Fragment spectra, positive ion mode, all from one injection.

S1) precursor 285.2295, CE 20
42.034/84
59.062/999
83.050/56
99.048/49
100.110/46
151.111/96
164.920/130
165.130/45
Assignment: Low-mass fragments fit 59.062 C2H7N2+, 42.034 C2H4N+. Formula candidates: C14H29N4O2+, score 0.26. Observed at 1.2 min.

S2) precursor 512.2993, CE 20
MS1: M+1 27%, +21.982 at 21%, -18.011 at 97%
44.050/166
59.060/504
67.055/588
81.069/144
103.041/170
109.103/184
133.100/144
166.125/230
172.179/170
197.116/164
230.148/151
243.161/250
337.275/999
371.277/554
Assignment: Precursor loses C2H8NO4P to 371.277. Low-mass fragments fit 172.179 C9H22N3+, 109.103 C8H13+, 59.060 C2H7N2+, 44.050 C2H6N+. Observed at 1.2 min.

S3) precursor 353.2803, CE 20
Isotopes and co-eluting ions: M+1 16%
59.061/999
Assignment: Low-mass fragments fit 59.061 C2H7N2+. Formula candidates: C20H37N2O3+, score 0.87. Top candidate: [M+H]+ of C20H36N2O3. Observed at 1.2 min.

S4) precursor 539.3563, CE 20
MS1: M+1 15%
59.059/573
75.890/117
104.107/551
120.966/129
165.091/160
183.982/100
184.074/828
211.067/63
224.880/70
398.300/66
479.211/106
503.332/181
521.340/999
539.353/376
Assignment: Precursor loses 2 H2O to 503.332. Low-mass fragments fit 104.107 C5H14NO+, 59.059 C2H7N2+. Possible markers: 104.107 (choline). Observed at 1.2 min.

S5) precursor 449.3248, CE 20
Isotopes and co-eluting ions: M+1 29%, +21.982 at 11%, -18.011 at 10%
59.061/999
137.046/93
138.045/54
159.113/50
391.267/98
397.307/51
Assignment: Low-mass fragments fit 59.061 C2H7N2+. Formula candidates: C23H41N6O3+, score 0.09. Observed at 1.3 min.

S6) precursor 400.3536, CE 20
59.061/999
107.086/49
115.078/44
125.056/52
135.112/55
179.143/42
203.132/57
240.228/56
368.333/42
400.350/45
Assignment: Low-mass fragments fit 59.061 C2H7N2+. Formula candidates: C22H46N3O3+, score 0.10. Observed at 1.4 min.

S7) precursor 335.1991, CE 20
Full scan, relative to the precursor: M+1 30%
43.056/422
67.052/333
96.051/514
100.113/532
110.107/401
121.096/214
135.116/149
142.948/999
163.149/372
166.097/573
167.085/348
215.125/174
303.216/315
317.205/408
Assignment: Low-mass fragments fit 163.149 C12H19+, 121.096 C4H13N2O2+, 100.113 C6H14N+, 43.056 C3H7+. Observed at 1.4 min.

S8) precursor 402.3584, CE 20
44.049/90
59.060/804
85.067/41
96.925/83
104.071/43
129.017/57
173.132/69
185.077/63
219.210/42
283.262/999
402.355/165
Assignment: Low-mass fragments fit 59.060 C2H7N2+, 44.049 C2H6N+. Observed at 1.4 min.

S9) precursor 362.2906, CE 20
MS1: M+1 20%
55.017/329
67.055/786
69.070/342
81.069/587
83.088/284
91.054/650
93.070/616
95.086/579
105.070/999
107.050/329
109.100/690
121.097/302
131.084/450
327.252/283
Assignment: Tentative composition C19H40NO5+. Confidence 0.80. Observed at 1.4 min.
Assigned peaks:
- m/z 327.252 C19H35O4+ (loss of H2O + NH3)
- m/z 131.084 C10H11+
- m/z 109.100 C8H13+
- m/z 107.050 C7H7O+
- m/z 105.070 C8H9+
- m/z 95.086 C7H11+
- m/z 93.070 C7H9+
- m/z 91.054 C7H7+
- m/z 81.069 C6H9+
- m/z 69.070 C5H9+
- m/z 67.055 C5H7+
- m/z 55.017 C3H3O+

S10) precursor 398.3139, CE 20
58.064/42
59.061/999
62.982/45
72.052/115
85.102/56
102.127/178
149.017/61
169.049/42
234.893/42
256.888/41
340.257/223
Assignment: Low-mass fragments fit 102.127 C6H16N+, 85.102 C6H13+, 59.061 C2H7N2+. Observed at 1.4 min.

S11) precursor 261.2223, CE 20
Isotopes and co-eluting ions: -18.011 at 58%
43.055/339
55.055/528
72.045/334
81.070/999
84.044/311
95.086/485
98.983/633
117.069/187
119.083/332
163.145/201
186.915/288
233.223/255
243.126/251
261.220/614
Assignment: Low-mass fragments fit 55.055 C4H7+, 43.055 C3H7+. Observed at 1.5 min.

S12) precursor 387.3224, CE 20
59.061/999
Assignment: Low-mass fragments fit 59.061 C2H7N2+. Formula candidates: C21H43N2O4+, score 0.68. Top candidate: [M+H]+ of C21H42N2O4. Observed at 1.5 min.

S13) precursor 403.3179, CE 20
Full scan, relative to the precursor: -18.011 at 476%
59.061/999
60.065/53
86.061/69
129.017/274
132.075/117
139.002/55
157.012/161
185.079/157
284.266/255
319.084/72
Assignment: Low-mass fragments fit 86.061 C4H8NO+, 59.061 C2H7N2+. Formula candidates: C21H43N2O5+, score 0.22. Observed at 1.5 min.

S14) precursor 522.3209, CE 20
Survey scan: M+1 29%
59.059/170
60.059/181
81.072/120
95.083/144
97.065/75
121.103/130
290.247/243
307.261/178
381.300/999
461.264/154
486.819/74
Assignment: Likely formula C25H48NO8P ([M+H]+, ion C25H49NO8P+). Confidence 0.74. Observed at 1.5 min.
Assigned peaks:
- m/z 461.264 C23H42O7P+ (loss of C2H7NO)
- m/z 381.300 C23H41O4+
- m/z 307.261 C20H35O2+
- m/z 290.247 C19H32NO+
- m/z 97.065 C6H9O+

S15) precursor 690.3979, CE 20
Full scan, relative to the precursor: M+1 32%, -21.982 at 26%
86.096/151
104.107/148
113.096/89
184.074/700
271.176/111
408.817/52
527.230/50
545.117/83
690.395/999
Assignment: Low-mass fragments fit 104.107 C5H14NO+, 86.096 C5H12N+. Possible markers: 104.107 (choline). Formula candidates: C34H61NO11P+, score 0.18. Observed at 1.6 min.

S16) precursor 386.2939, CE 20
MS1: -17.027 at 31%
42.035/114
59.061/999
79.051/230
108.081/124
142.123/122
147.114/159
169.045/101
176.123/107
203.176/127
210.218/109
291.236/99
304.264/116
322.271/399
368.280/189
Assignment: Precursor loses H2O to 368.280. Low-mass fragments fit 59.061 C2H7N2+, 42.035 C2H4N+. Observed at 1.6 min.

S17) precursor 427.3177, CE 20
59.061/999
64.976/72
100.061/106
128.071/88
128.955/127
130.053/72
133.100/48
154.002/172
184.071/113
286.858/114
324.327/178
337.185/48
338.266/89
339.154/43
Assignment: Low-mass fragments fit 59.061 C2H7N2+. Formula candidates: C23H43N2O5+, score 0.18. Observed at 1.6 min.

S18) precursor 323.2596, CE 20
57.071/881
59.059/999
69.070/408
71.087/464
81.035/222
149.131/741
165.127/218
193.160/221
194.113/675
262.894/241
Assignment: Low-mass fragments fit 71.087 C5H11+, 69.070 C5H9+, 59.059 C2H7N2+, 57.071 C4H9+. Observed at 1.6 min.

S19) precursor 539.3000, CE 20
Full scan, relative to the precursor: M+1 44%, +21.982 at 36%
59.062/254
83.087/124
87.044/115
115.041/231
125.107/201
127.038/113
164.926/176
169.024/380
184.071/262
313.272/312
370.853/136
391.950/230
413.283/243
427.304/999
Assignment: Low-mass fragments fit 87.044 C4H7O2+, 59.062 C2H7N2+. Observed at 1.7 min.

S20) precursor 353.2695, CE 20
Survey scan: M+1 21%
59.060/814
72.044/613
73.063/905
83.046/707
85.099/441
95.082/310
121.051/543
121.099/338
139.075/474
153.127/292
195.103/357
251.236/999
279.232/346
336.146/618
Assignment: Low-mass fragments fit 85.099 C6H13+, 72.044 C3H6NO+, 59.060 C2H7N2+. Observed at 1.7 min.

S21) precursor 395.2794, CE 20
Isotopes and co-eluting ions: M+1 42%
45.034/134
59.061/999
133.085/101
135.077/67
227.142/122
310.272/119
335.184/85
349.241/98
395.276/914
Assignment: Low-mass fragments fit 59.061 C2H7N2+, 45.034 C2H5O+. Observed at 1.7 min.

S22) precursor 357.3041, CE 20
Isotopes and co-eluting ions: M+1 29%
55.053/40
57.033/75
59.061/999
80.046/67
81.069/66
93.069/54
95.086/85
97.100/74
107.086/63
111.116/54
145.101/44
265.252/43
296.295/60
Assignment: Low-mass fragments fit 111.116 C8H15+, 107.086 C8H11+, 97.100 C7H13+, 95.086 C7H11+, 59.061 C2H7N2+, 57.033 C3H5O+. Observed at 1.7 min.

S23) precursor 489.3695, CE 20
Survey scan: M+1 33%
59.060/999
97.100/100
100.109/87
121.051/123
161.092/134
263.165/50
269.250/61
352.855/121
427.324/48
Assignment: Low-mass fragments fit 97.100 C7H13+, 59.060 C2H7N2+. Formula candidates: C29H49N2O4+, score 0.42. Observed at 1.7 min.

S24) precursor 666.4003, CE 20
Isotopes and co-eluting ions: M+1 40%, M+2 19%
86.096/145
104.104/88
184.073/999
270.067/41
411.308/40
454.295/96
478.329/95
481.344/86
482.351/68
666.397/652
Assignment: A weak lead: PC 24:2;O3, C32H60NO11P, [M+H]+. Confidence 0.57. Observed at 1.7 min.
Assigned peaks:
- m/z 666.397 precursor
- m/z 481.344 C28H50O4P+
- m/z 478.329 C24H49NO6P+
- m/z 411.308 C24H43O5+
- m/z 86.096 C5H12N+

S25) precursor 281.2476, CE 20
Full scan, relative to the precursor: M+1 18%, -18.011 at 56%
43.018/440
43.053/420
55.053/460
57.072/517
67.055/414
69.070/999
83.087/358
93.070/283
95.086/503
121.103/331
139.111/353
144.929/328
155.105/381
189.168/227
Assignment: Likely formula C18H32O2 ([M+H]+, ion C18H33O2+). Confidence 0.74. Observed at 1.7 min.
Assigned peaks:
- m/z 155.105 C9H15O2+
- m/z 139.111 C9H15O+
- m/z 121.103 C9H13+
- m/z 95.086 C7H11+
- m/z 93.070 C7H9+
- m/z 69.070 C5H9+
- m/z 67.055 C5H7+
- m/z 55.053 C4H7+
- m/z 43.053 C3H7+
- m/z 43.018 C2H3O+

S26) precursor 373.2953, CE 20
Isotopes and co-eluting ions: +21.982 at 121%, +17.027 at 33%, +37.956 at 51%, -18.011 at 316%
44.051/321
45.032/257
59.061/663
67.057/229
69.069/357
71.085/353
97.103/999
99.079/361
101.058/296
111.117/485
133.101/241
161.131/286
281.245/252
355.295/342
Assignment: Low-mass fragments fit 111.117 C8H15+, 97.103 C7H13+, 71.085 C5H11+, 69.069 C5H9+, 59.061 C2H7N2+, 45.032 C2H5O+, 44.051 C2H6N+. Formula candidates: C22H37N4O+, score 0.14. Observed at 1.8 min.

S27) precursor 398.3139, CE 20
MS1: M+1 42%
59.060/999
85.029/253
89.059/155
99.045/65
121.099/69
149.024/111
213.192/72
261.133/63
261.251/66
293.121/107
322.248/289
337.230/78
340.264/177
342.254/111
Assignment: Precursor loses C4H8 to 342.254. Low-mass fragments fit 89.059 C4H9O2+, 85.029 C4H5O2+, 59.060 C2H7N2+. Possible markers: 89.059 (polyethylene glycol unit). Observed at 1.8 min.

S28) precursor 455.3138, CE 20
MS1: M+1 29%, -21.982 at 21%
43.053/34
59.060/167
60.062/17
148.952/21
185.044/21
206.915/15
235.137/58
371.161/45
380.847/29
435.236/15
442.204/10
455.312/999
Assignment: Low-mass fragments fit 59.060 C2H7N2+, 43.053 C3H7+. Observed at 1.8 min.

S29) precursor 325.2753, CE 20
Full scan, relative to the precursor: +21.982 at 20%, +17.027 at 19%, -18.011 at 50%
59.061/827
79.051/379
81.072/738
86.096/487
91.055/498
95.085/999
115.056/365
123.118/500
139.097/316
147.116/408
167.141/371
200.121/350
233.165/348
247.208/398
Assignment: Low-mass fragments fit 123.118 C9H15+, 86.096 C5H12N+, 59.061 C2H7N2+. Possible markers: 86.096 (leucine or isoleucine immonium). Observed at 1.8 min.

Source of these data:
Source given for the study: Mesocricetus auratus
Mass spectrometer: Agilent 6545 QTOF
This injection: chromatography: Reversed phase; Agilent InfinityLab Poroshell 120 EC-C18 (100 x 3mm,2.7um); material: Brain
Dataset: Advanced Lipidomics Using UHPLC-ESI-QTOF-MS/MS Reveals Novel Lipids in Hibernating Syrian Hamsters
